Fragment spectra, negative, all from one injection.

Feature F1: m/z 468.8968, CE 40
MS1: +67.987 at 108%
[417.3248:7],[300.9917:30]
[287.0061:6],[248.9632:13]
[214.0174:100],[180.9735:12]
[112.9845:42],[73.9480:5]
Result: Likely inorganic or metal-containing ion. A better scan would help confirm this. RT 11.3 min.

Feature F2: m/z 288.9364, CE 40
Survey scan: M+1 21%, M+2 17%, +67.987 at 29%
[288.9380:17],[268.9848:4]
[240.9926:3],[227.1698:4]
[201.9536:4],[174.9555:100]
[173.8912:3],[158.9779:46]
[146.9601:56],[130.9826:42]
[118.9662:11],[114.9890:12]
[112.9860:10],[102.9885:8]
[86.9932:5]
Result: Likely inorganic or metal-containing ion. RT 11.3 min.

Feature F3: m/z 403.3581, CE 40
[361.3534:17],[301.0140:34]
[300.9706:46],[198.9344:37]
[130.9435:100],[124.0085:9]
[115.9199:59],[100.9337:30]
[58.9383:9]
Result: Best ion formula, uncertain: C27H47O2-. The spectrum may be mixed. RT 11.3 min.

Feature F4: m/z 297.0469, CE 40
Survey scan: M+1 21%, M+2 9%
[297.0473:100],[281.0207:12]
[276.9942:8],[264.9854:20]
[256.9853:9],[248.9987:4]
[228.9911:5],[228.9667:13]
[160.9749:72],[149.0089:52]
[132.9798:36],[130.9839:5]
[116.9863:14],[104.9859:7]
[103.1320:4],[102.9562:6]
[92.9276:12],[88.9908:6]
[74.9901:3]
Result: Likely inorganic or metal-containing ion. A better scan would help confirm this. RT 11.3 min.

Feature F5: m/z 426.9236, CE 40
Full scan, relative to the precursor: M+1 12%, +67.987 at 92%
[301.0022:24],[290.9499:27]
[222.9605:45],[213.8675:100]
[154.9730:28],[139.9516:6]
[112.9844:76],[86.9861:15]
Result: Likely inorganic or metal-containing ion. RT 11.3 min.

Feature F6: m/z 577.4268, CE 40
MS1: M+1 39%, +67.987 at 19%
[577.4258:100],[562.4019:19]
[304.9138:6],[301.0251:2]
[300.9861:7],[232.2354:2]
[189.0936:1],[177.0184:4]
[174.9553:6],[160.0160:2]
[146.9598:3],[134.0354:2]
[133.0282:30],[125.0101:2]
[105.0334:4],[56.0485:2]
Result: Tentatively campestanyl ferulate, COc1cc(C=CC(=O)OC2CCC3(C)C(CCC4C3CCC3(C)C(C(C)CCC(C)C(C)C)CCC43)C2)ccc1O or a related isomer (C38H58O4, [M-H]-). RT 11.3 min.

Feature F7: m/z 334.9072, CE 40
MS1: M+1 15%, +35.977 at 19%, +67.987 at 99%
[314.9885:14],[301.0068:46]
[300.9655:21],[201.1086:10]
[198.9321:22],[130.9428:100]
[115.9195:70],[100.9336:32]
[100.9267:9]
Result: Likely inorganic or metal-containing ion. RT 11.3 min.

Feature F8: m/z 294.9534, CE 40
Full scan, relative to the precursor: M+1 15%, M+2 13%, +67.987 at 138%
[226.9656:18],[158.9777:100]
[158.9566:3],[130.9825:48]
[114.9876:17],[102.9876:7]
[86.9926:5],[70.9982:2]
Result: Likely inorganic or metal-containing ion. RT 11.3 min.

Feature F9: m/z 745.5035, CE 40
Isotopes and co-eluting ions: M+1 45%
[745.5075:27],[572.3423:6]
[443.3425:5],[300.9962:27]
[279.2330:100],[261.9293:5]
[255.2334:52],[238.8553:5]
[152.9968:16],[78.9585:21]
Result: Ion formula C40H74O10P-; adduct and structure open. RT 11.3 min.

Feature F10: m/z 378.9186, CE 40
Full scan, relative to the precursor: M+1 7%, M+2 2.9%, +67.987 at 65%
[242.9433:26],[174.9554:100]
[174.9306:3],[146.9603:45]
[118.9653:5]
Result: Likely inorganic or metal-containing ion. RT 11.3 min.

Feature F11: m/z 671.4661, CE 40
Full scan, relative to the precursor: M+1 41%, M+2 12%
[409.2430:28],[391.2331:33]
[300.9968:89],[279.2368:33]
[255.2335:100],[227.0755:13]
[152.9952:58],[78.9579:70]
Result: Best ion formula, uncertain: C37H68O8P-. RT 11.3 min.

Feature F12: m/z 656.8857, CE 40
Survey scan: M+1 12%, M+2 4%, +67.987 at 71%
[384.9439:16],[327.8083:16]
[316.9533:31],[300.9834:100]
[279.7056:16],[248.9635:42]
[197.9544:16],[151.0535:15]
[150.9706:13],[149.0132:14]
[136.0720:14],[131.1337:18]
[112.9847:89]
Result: Likely inorganic or metal-containing ion. RT 11.3 min.

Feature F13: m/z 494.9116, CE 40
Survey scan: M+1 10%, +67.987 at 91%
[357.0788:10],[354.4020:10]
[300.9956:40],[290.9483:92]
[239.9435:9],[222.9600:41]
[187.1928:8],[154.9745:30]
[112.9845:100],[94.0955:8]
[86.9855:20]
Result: Likely inorganic or metal-containing ion. RT 11.3 min.

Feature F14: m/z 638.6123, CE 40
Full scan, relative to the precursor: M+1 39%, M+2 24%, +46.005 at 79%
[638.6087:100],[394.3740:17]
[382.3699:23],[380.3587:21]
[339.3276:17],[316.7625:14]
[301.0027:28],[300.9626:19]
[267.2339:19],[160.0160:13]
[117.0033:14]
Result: Best ion formula, uncertain: C40H80NO4-. A better scan would help confirm this. RT 11.3 min.

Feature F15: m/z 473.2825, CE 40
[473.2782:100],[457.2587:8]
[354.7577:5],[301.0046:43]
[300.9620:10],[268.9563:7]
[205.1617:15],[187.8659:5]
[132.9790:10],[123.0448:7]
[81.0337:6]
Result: Unassigned. The spectrum may be mixed. RT 11.3 min.

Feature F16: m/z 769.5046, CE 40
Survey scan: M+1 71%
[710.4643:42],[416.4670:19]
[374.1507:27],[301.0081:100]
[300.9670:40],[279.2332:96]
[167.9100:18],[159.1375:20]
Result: Best ion formula, uncertain: C42H74O10P-. A better scan would help confirm this. RT 11.3 min.

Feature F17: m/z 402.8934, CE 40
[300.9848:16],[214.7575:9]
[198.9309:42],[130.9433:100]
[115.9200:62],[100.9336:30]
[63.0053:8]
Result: Likely inorganic or metal-containing ion. The spectrum may be mixed. RT 11.3 min.

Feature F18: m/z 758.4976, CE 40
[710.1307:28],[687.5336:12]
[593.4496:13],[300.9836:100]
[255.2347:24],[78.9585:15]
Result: Best ion formula, uncertain: C40H73NO10P-. The spectrum may be mixed. RT 11.3 min.

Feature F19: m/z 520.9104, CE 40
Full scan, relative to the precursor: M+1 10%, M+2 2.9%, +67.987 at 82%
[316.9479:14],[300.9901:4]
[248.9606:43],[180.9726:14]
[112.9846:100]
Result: Likely inorganic or metal-containing ion. RT 11.3 min.

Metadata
Source: Triticum aestivum
Instrument: Thermo Q Exactive HF-X Orbitrap
Preparation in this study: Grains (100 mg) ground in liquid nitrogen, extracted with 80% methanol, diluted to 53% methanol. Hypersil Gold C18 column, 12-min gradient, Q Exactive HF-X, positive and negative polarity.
Extract: 80% methanol
Strain: Zhoumai 22
Material: grain
Method: negative polarity, C18
Sample: chromatography: Reversed phase; Thermo Hypersil GOLD C18 (100 x 2.1mm, 1.9um)
Project: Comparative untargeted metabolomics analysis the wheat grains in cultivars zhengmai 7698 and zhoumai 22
